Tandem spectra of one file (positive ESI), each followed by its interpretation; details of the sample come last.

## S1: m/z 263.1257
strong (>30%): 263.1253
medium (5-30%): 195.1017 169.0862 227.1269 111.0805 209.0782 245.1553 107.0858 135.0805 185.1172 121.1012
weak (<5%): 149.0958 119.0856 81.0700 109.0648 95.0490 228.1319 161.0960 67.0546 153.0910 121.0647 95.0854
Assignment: Tentative composition C13H20NaO4+. The call may need more than this one scan. Confidence 0.64. Eluted at 147 s.

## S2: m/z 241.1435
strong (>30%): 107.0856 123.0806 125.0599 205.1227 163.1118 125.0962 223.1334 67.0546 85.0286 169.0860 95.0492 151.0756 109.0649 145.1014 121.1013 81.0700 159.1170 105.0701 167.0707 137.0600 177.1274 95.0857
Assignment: The ion is C13H21O4+. This scan alone may not settle the call. Confidence 0.96. Eluted at 147 s.

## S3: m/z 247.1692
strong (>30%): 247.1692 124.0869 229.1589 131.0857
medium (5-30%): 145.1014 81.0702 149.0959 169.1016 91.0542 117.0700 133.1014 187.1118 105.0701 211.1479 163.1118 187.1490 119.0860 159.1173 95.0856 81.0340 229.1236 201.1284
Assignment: Peaks explained: 229.1589 C16H21O+, 145.1014 C11H13+, 131.0857 C10H11+. The ion is C16H23O2+. Confidence 1.00. Eluted at 154 s.

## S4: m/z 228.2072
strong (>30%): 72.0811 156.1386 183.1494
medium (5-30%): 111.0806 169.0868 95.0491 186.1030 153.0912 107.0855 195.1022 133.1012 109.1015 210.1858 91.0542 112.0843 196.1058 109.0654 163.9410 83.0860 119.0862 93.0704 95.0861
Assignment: The ion is C12H26N3O+. This scan alone may not settle the call. Confidence 0.94. Eluted at 150 s.

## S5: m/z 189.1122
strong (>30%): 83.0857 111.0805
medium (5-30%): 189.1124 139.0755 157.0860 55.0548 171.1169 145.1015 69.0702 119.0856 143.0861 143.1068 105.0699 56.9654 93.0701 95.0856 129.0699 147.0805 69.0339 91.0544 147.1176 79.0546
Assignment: [M+H]+ of C9H16O4; a weak lead is Azelaic acid, O=C(O)CCCCCCCC(=O)O or something close to it. Confidence 0.53. Eluted at 156 s.
Candidates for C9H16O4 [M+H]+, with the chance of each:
Suberic acid monomethyl ester, COC(=O)CCCCCCC(=O)O, p=0.08
Azelaic acid, O=C(O)CCCCCCCC(=O)O, p=0.04
none of these, p=0.88

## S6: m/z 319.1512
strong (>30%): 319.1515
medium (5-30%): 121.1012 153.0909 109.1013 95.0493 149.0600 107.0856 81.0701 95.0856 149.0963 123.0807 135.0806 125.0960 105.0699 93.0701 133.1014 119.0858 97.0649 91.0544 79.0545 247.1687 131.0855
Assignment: Fragment formulas: 153.0909 C9H13O2+, 121.1012 C9H13+, 109.1013 C8H13+. Tentative composition C16H24NaO5+. Confidence 0.80. Eluted at 155 s.

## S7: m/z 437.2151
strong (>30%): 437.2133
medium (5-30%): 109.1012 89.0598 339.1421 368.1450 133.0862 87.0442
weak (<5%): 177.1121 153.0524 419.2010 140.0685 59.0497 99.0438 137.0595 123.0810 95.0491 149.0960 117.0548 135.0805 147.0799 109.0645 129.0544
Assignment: Ion C22H30N4NaO4+, likely [M+Na]+ of C22H30N4O4; structure open. This ion alone may not settle the call. Confidence 0.79. Eluted at 154 s.

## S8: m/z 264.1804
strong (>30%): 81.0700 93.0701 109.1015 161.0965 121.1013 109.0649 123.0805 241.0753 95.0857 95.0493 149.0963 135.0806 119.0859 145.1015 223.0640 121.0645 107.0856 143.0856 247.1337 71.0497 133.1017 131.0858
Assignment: Ion C12H26NO5+, likely [M+NH4]+ of C12H22O5; structure open. This scan alone may not settle the call. Confidence 0.88. Eluted at 145 s.

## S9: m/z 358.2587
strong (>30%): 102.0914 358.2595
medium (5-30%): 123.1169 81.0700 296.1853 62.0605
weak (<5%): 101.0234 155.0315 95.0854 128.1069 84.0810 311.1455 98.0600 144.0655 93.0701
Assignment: Assigned ions: 123.1169 C9H15+, 102.0914 C5H12NO+, 81.0700 C6H9+. Tentative composition C19H36NO5+. Confidence 0.61. Eluted at 154 s.
Candidates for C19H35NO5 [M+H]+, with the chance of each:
CCCCOC(=O)CCC(=O)OC1CC(C)(C)N(CCO)C(C)(C)C1 (in silico), p=0.12
none of these, p=0.88

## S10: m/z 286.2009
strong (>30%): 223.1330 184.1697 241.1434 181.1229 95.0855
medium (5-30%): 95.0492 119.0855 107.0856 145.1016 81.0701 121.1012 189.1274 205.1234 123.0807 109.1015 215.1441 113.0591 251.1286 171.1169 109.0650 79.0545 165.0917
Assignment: Tentative composition C15H28NO4+. Confidence 0.83. Eluted at 145 s.

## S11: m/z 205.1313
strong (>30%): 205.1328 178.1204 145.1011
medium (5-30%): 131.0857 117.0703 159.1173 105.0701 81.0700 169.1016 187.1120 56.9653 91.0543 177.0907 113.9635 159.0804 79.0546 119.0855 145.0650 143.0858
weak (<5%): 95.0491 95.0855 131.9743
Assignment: Tentative composition C10H18N2NaO+. This scan alone may not settle the call. Confidence 0.81. Eluted at 150 s.

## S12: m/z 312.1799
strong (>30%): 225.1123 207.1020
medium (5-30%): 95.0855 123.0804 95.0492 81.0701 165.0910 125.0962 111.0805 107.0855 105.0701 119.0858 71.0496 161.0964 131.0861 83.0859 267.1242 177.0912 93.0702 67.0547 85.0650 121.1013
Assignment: Main product ions: 225.1123 C12H17O4+, 207.1020 C12H15O3+, 123.0804 C8H11O+, 95.0855 C7H11+. Ion C16H26NO5+, likely [M+NH4]+ of C16H22O5; structure open. Confidence 0.84. Eluted at 150 s.

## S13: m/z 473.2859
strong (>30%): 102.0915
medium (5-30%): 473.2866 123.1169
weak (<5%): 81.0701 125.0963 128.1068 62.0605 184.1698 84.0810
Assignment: Assigned ions: 125.0963 C8H13O+, 123.1169 C9H15+, 102.0915 C5H12NO+, 81.0701 C6H9+. Tentative composition C23H41N2O8+. Confidence 0.64. Eluted at 149 s.

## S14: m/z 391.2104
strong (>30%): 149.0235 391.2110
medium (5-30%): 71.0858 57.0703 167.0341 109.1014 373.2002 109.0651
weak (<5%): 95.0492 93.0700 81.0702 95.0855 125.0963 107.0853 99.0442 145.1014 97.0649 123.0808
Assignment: Assigned ions: 373.2002 C20H30NaO5+, 167.0341 C8H7O4+, 149.0235 C8H5O3+, 109.1014 C8H13+, 71.0858 C5H11+, 57.0703 C4H9+. Tentative composition C20H32NaO6+. Confidence 0.67. Eluted at 153 s.

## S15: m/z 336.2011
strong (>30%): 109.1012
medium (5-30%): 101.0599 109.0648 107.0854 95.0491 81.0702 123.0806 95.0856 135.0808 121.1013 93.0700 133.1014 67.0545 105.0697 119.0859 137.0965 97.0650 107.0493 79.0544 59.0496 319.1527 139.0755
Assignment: Ion C15H30NO7+, likely [M+NH4]+ of C15H26O7; structure open. This scan alone may not settle the call. Confidence 0.88. Eluted at 156 s.

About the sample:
Source given for the study: environmental samples
Acquired on: Q Exactive
Preparation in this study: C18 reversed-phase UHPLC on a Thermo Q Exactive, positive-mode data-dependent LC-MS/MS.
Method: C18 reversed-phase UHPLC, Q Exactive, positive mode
Data set: EMP 500 Metabolomics
Accession: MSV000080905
